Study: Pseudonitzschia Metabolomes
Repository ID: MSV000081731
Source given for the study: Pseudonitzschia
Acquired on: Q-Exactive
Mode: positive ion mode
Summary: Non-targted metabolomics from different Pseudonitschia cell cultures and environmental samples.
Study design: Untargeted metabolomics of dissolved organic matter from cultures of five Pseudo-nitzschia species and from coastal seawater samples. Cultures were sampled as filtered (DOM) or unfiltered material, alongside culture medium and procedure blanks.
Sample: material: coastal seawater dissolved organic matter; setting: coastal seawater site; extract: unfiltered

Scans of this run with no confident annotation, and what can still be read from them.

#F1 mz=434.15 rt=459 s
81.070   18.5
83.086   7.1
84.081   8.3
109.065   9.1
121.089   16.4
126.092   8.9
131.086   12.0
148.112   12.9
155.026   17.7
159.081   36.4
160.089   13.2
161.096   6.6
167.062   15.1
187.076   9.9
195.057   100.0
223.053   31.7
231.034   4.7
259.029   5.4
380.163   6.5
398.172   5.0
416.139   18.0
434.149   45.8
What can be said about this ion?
Small ions: 148.112 C10H14N+, 131.086 C10H11+, 126.092 C7H12NO+, 109.065 C7H9O+, 84.081 C5H10N+, 83.086 C6H11+, 81.070 C6H9+. Formula: undetermined. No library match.

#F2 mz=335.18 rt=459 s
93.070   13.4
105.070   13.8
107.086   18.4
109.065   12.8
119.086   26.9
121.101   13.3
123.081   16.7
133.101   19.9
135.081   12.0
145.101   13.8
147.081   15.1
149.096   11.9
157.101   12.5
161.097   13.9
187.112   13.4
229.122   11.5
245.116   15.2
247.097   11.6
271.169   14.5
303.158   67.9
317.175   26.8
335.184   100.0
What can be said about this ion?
Small ions: 157.101 C12H13+, 149.096 C10H13O+, 145.101 C11H13+, 135.081 C9H11O+, 133.101 C10H13+, 123.081 C8H11O+, 121.101 C9H13+, 119.086 C9H11+, 109.065 C7H9O+, 107.086 C8H11+, 105.070 C8H9+, 93.070 C7H9+. Formula: undetermined. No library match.

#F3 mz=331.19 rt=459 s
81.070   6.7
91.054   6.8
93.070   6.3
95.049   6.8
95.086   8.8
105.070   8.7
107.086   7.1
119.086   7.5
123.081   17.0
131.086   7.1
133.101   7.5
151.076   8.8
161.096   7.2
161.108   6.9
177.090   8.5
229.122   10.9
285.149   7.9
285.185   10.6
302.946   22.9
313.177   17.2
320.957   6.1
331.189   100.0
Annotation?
Small ions: 161.108 C10H13N2+, 133.101 C10H13+, 131.086 C10H11+, 123.081 C8H11O+, 119.086 C9H11+, 107.086 C8H11+, 105.070 C8H9+, 95.086 C7H11+, 95.049 C6H7O+, 93.070 C7H9+, 91.054 C7H7+, 81.070 C6H9+. Possible markers: 91.054 (benzyl or tropylium). Formula: undetermined. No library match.

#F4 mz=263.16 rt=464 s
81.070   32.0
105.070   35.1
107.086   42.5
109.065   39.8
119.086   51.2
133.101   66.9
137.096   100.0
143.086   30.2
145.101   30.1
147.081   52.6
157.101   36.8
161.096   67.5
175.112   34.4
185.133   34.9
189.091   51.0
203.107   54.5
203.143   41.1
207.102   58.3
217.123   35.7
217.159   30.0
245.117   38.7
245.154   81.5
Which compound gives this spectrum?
Small ions: 137.096 C9H13O+, 119.086 C9H11+, 109.065 C7H9O+, 107.086 C8H11+, 81.070 C6H9+. Formula: undetermined. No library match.

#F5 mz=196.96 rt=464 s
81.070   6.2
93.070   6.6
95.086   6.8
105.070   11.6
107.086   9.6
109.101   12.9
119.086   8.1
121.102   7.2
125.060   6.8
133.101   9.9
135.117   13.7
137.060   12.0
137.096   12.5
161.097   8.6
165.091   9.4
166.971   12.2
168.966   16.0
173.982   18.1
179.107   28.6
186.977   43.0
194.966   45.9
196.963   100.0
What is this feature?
Formula: undetermined. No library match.

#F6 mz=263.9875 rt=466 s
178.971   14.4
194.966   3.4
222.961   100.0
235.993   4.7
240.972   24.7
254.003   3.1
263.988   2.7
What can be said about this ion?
Likely inorganic or metal-containing ion.

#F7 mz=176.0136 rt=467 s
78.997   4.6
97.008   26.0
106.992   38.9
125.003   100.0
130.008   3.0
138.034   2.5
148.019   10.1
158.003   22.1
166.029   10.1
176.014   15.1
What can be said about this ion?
Formula: undetermined. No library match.

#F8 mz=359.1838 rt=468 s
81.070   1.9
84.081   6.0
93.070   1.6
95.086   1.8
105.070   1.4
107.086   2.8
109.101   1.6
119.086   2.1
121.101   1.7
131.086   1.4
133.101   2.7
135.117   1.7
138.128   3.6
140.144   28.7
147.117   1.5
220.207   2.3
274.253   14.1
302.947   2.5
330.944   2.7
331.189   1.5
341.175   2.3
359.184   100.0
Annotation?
Small ions: 147.117 C11H15+, 140.144 C9H18N+, 138.128 C9H16N+, 135.117 C10H15+, 133.101 C10H13+, 131.086 C10H11+, 121.101 C9H13+, 119.086 C9H11+, 109.101 C8H13+, 107.086 C8H11+, 105.070 C8H9+, 95.086 C7H11+, 93.070 C7H9+, 84.081 C5H10N+, 81.070 C6H9+. Possible markers: 84.081 (lysine or pipecolate immonium). Formula: undetermined. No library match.

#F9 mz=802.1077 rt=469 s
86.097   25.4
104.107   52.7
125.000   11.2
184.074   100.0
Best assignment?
Small ions: 104.107 C5H14NO+, 86.097 C5H12N+. Possible markers: 104.107 (choline). Formula: undetermined. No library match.

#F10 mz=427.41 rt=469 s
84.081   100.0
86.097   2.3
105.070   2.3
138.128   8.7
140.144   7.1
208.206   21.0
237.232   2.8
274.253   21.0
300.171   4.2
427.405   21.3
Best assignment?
Small ions: 140.144 C9H18N+, 138.128 C9H16N+, 84.081 C5H10N+. Possible markers: 84.081 (lysine or pipecolate immonium). Formula: undetermined. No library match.

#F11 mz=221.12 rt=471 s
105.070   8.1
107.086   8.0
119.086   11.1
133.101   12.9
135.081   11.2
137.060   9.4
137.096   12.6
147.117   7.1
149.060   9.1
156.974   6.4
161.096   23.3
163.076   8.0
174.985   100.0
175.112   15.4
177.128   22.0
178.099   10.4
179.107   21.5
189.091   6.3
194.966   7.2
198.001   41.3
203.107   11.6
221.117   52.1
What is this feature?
Formula: undetermined. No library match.

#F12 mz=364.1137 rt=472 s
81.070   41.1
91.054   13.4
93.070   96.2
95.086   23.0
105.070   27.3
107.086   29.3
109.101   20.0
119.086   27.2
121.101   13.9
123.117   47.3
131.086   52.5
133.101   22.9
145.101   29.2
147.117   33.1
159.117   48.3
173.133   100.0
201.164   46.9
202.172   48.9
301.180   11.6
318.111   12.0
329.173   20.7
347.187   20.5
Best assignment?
Small ions: 159.117 C12H15+, 147.117 C11H15+, 145.101 C11H13+, 133.101 C10H13+, 131.086 C10H11+, 123.117 C9H15+, 121.101 C9H13+, 119.086 C9H11+, 109.101 C8H13+, 107.086 C8H11+, 105.070 C8H9+, 95.086 C7H11+, 93.070 C7H9+, 91.054 C7H7+, 81.070 C6H9+. Formula: undetermined. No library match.

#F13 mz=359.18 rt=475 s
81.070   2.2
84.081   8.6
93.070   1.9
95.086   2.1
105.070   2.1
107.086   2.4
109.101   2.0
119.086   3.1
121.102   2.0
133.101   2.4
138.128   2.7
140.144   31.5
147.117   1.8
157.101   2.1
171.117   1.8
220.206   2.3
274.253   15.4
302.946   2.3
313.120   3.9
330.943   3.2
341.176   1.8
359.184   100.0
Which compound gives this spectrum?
Small ions: 171.117 C13H15+, 157.101 C12H13+, 147.117 C11H15+, 140.144 C9H18N+, 138.128 C9H16N+, 133.101 C10H13+, 121.102 C9H13+, 119.086 C9H11+, 109.101 C8H13+, 107.086 C8H11+, 105.070 C8H9+, 95.086 C7H11+, 93.070 C7H9+, 84.081 C5H10N+, 81.070 C6H9+. Possible markers: 84.081 (lysine or pipecolate immonium). Formula: undetermined. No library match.

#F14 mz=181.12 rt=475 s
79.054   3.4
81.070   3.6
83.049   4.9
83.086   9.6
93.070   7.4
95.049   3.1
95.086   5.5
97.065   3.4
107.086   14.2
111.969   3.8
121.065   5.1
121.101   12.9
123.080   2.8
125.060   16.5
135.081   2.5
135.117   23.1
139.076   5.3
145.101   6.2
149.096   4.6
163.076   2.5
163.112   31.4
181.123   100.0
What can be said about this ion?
Small ions: 135.081 C9H11O+, 123.080 C8H11O+, 121.065 C8H9O+, 107.086 C8H11+, 83.086 C6H11+. Formula: undetermined. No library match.

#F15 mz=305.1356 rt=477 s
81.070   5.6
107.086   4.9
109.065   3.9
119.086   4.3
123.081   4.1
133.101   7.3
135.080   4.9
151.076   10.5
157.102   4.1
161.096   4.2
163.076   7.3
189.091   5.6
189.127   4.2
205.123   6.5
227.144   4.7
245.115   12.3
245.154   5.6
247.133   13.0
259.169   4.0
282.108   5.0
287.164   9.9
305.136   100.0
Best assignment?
Small ions: 135.080 C9H11O+, 133.101 C10H13+, 123.081 C8H11O+, 119.086 C9H11+, 109.065 C7H9O+, 107.086 C8H11+, 81.070 C6H9+. Formula: undetermined. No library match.
